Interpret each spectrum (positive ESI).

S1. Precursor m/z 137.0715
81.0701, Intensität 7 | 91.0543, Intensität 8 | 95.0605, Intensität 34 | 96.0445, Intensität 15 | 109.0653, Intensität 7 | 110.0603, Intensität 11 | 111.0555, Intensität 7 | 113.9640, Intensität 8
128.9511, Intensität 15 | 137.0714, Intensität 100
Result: Ion formula probably C7H9N2O+. This scan alone may not settle the call. (p = 0.89). Observed at 52 s.
Peak assignments: m/z 81.0701 C6H9+ (loss of CN2O) | m/z 95.0605 C5H7N2+ (loss of C2H2O) | m/z 96.0445 C5H6NO+ (loss of C2H3N) | m/z 110.0603 C6H8NO+ (loss of HCN) | m/z 111.0555 C5H7N2O+ (loss of C2H2) | m/z 137.0714 C7H9N2O+ precursor

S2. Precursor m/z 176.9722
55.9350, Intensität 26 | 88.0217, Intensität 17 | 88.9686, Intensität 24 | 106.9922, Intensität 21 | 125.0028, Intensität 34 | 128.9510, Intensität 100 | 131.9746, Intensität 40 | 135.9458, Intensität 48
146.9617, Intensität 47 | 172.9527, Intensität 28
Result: Likely inorganic or metal-containing ion. (p = 0.80). Observed at 49 s.

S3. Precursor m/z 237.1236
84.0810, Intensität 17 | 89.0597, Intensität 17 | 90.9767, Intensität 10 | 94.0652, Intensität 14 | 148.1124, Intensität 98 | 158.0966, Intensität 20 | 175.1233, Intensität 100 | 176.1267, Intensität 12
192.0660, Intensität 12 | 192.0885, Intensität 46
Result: Ion formula probably C12H17N2O3+. (p = 0.78). Observed at 46 s.
Possible structures for C12H18N2O4 [M+H-H2O]+ (probability): pyrraline, NC(CCCCn1c(C=O)ccc1CO)C(=O)O (0.23) | other (0.77)
Peak assignments: m/z 84.0810 C5H10N+ | m/z 94.0652 C6H8N+ | m/z 148.1124 C10H14N+ (loss of C2H3NO3) | m/z 158.0966 C11H12N+ (loss of CH5NO3) | m/z 175.1233 C11H15N2+ (loss of CH2O3) | m/z 192.0660 C10H10NO3+ (loss of C2H7N)

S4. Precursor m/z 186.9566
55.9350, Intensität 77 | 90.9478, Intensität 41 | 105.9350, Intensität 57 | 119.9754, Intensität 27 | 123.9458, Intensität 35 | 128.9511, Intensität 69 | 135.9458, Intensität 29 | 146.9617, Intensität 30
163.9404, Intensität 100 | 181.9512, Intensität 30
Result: Likely inorganic or metal-containing ion. (p = 0.80). Observed at 48 s.

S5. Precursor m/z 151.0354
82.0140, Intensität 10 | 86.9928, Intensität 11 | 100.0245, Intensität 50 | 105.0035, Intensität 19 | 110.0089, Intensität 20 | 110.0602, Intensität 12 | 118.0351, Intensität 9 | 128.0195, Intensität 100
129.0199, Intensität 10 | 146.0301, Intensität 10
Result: Reads as magnesium adduct ion (MgC5H7N2O2+). (p = 0.79). Observed at 45 s.

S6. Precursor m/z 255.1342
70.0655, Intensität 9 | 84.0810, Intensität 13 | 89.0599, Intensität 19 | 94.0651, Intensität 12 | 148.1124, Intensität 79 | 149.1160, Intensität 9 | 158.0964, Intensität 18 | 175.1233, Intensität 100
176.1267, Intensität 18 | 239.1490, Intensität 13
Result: Tentatively pyrraline, NC(CCCCn1c(C=O)ccc1CO)C(=O)O (C12H18N2O4, [M+H]+). Likely class: Carboxylic acids and derivatives. (p = 0.55). Observed at 52 s.
Possible structures for C12H18N2O4 [M+H]+ (probability): pyrraline, NC(CCCCn1c(C=O)ccc1CO)C(=O)O (0.55) | other (0.45)
Peak assignments: m/z 70.0655 C4H8N+ | m/z 84.0810 C5H10N+ | m/z 89.0599 C4H9O2+ | m/z 94.0651 C6H8N+ | m/z 148.1124 C10H14N+ | m/z 158.0964 C11H12N+ (loss of CH7NO4) | m/z 175.1233 C11H15N2+ (loss of CH4O4)

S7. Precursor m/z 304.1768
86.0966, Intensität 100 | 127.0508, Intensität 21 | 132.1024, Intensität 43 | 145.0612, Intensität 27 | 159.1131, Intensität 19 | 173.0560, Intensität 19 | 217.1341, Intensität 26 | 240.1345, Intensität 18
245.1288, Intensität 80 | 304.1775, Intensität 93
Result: Tentatively N=C(N)NCCCC1NC(=O)C(Cc2ccccc2)NC1=O or a related isomer (C15H21N5O2, [M+H]+). Likely class: Carboxylic acids and derivatives. (p = 0.69). Observed at 53 s.
Possible structures for C15H21N5O2 [M+H]+ (probability): N=C(N)NCCCC1NC(=O)C(Cc2ccccc2)NC1=O (0.69) | other (0.31)
Peak assignments: m/z 86.0966 C5H12N+ | m/z 127.0508 C5H7N2O2+ | m/z 132.1024 C6H14NO2+ | m/z 159.1131 C7H15N2O2+ | m/z 217.1341 C13H17N2O+ (loss of C2H5N3O) | m/z 245.1288 C14H17N2O2+ (loss of CH5N3) | m/z 304.1775 C15H22N5O2+ precursor

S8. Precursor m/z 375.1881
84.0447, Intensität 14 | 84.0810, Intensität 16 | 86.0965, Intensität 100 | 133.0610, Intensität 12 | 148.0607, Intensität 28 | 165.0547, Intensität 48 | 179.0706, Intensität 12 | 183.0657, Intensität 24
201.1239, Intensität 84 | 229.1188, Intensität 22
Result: Tentatively Leu-Asn-Glu, CC(C)CC(N)C(=O)NC(CC(N)=O)C(=O)NC(CCC(=O)O)C(=O)O or a related isomer (C15H26N4O7, [M+H]+). (p = 0.52). Observed at 46 s.
Peak assignments: m/z 84.0447 C4H6NO+ | m/z 84.0810 C5H10N+ | m/z 86.0965 C5H12N+ | m/z 133.0610 C4H9N2O3+ | m/z 148.0607 C5H10NO4+ | m/z 165.0547 C9H9O3+ | m/z 179.0706 C10H11O3+ | m/z 183.0657 C9H11O4+ | m/z 201.1239 C9H17N2O3+ | m/z 229.1188 C10H17N2O4+

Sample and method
Species: Mus musculus
Mass spectrometer: Q Exactive
Treatment: mono-colonized with Clostridium sordelli
Material: feces
Title: Mono-Colonized GF Reporter Mice
Accession: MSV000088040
